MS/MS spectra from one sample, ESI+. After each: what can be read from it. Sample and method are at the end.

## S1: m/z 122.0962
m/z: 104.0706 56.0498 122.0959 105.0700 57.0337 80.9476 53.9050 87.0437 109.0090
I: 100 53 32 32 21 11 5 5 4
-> Precursor loses NH3 to 105.0700. Fragments: 105.0700 C8H9+, 56.0498 C3H6N+. Composition C8H12N+; not identified further. The spectrum may be mixed. RT 16.5 min. Collision energy 40.

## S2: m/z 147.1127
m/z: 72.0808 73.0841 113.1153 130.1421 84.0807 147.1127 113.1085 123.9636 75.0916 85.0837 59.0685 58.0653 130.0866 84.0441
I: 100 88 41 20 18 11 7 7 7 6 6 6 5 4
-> Precursor loses C2H5NO2 to 72.0808. Fragments: 84.0807 C5H10N+, 72.0808 C4H10N+. Composition C6H15N2O2+; not identified further. Much of the strong signal is not assigned to this ion. The spectrum may be mixed. RT 17.4 min. Collision energy 40.

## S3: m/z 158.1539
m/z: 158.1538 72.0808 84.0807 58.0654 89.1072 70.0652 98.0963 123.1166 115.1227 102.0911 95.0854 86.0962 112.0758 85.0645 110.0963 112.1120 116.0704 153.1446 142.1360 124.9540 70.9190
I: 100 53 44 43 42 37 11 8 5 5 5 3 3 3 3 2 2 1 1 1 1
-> Peaks explained: 123.1166 C9H15+, 98.0963 C6H12N+, 84.0807 C5H10N+, 72.0808 C4H10N+, 70.0652 C4H8N+, 58.0654 C3H8N+. Likely formula C9H19NO ([M+H]+, ion C9H20NO+). The spectrum may be mixed. RT 17.4 min. Collision energy 40.
Chance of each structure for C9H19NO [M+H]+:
2,2,6,6-Tetramethyl-4-piperidinol, CC1(C)CC(O)CC(C)(C)N1: 44%
something else: 56%

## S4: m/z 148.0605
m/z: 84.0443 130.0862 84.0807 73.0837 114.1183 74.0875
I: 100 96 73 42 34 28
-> Precursor loses CH2O2 + H2O to 84.0443. Tentatively glutamic acid, NC(CCC(=O)O)C(=O)O (C5H9NO4, [M+H]+). The spectrum may be mixed. RT 17.9 min. Collision energy 40.

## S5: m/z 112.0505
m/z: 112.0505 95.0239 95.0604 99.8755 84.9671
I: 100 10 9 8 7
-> Precursor loses NH3 to 95.0239. Likely formula C4H5N3O ([M+H]+, ion C4H6N3O+). The spectrum may be mixed. RT 17.9 min. Collision energy 40.

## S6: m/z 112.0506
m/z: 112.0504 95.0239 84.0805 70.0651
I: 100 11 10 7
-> Precursor loses NH3 to 95.0239. Likely formula C4H5N3O ([M+H]+, ion C4H6N3O+). The spectrum may be mixed. RT 18.4 min. Collision energy 40.

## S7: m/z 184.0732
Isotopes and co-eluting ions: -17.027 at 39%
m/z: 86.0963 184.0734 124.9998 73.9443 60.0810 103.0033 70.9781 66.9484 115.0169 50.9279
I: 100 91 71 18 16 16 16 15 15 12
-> Precursor loses C3H9N to 124.9998, H3PO4 to 86.0963. Composition C5H15NO4P+; not identified further. A better scan would help confirm this. RT 18.9 min. Collision energy 40.

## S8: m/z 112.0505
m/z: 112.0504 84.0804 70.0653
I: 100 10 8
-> Composition C4H6N3O+; not identified further. A better scan would help confirm this. The spectrum may be mixed. RT 18.9 min. Collision energy 40.

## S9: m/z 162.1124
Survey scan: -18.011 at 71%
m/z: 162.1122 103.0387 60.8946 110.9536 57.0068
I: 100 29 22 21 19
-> Precursor loses C3H9N to 103.0387. Composition C7H16NO3+; not identified further. RT 18.9 min. Collision energy 40.

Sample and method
Organism or sample type: Homo sapiens
Instrument: Thermo Q Exactive Plus Orbitrap
Preparation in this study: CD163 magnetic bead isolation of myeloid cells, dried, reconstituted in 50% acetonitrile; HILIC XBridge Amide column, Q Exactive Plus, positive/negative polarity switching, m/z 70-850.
Sample metadata: material: peripheral blood myeloid cells; clinical group: glioblastoma; chromatography: HILIC; Water''s Xbridge amide (100 x 3mm, 3.5 um); treatment: PBMC
Data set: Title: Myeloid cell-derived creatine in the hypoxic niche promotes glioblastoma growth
